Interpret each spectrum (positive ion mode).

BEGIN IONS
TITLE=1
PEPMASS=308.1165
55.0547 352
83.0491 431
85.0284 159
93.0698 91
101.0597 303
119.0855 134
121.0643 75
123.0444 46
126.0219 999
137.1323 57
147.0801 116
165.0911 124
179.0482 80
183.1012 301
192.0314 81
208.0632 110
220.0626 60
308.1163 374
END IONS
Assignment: Ion formula probably C12H22NO6S+. (p = 0.56). Elutes at 158 s.
Peak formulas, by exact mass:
- 308.1163: C12H22NO6S+ (precursor)
- 220.0626: C8H14NO4S+ loss of C4H8O2
- 208.0632: C7H14NO4S+ loss of C5H8O2
- 192.0314: C6H10NO4S+ loss of C6H12O2
- 183.1012: C10H15O3+ loss of C2H7NO3S
- 165.0911: C10H13O2+ loss of C2H9NO4S
- 147.0801: C10H11O+ loss of C2H11NO5S
- 137.1323: C10H17+ loss of C2H5NO6S
- 126.0219: C2H8NO3S+ loss of C10H14O3
- 123.0444: C7H7O2+ loss of C5H15NO4S
- 121.0643: C8H9O+ loss of C4H13NO5S
- 119.0855: C9H11+ loss of C3H11NO6S
- 101.0597: C5H9O2+
- 93.0698: C7H9+
- 85.0284: C4H5O2+
- 83.0491: C5H7O+
- 55.0547: C4H7+

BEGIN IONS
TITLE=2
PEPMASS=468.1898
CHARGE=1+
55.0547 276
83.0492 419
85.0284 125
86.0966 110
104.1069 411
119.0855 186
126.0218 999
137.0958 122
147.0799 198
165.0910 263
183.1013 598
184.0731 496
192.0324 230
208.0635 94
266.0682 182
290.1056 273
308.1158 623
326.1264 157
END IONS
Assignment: Small ions: 137.0958 C9H13O+, 119.0855 C9H11+, 104.1069 C5H14NO+, 86.0966 C5H12N+, 85.0284 C4H5O2+, 83.0492 C5H7O+, 55.0547 C4H7+. Ranked ion formulas (unconfirmed): C19H34NO10S+ 0.39. Elutes at 158 s.

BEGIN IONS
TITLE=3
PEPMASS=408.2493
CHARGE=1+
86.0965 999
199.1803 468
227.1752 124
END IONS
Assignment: [M+H]+ of C21H33N3O5; a weak lead is Ile-Ile-Tyr, CCC(C)C(N)C(=O)NC(C(=O)NC(Cc1ccc(O)cc1)C(=O)O)C(C)CC or something close to it. Likely class: Polypeptides. (p = 0.53). Elutes at 159 s.
Chance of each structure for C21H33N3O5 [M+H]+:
- Ile-Ile-Tyr, CCC(C)C(N)C(=O)NC(C(=O)NC(Cc1ccc(O)cc1)C(=O)O)C(C)CC 0.14
- Ile-Leu-Tyr, CCC(C)C(N)C(=O)NC(CC(C)C)C(=O)NC(Cc1ccc(O)cc1)C(=O)O 0.08
- Leu-Leu-Tyr, CC(C)CC(N)C(=O)NC(CC(C)C)C(=O)NC(Cc1ccc(O)cc1)C(=O)O 0.06
- Leu-Ile-Tyr, CCC(C)C(NC(=O)C(N)CC(C)C)C(=O)NC(Cc1ccc(O)cc1)C(=O)O 0.06
- other 0.66
Peak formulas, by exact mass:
- 227.1752: C12H23N2O2+ loss of C9H11NO3
- 199.1803: C11H23N2O+
- 86.0965: C5H12N+

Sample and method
Source given for the study: environmental samples
Mass spectrometer: Q Exactive
Method: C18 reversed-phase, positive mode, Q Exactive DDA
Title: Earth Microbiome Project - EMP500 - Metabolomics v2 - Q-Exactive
